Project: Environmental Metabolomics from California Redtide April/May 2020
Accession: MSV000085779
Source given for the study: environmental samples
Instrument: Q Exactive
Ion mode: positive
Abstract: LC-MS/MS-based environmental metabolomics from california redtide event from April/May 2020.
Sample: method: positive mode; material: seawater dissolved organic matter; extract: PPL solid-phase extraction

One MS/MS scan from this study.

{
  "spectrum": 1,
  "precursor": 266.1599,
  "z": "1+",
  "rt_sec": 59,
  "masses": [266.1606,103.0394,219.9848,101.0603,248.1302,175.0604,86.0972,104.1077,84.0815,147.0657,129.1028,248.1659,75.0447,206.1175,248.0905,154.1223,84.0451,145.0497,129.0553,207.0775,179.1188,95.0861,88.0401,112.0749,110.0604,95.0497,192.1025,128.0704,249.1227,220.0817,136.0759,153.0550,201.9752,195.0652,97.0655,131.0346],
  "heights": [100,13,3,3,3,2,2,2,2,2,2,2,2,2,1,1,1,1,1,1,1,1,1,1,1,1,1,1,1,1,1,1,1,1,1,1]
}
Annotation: Best ion formula, uncertain: C11H24NO6+. This spectrum alone may not be enough to confirm it. (p = 0.64)
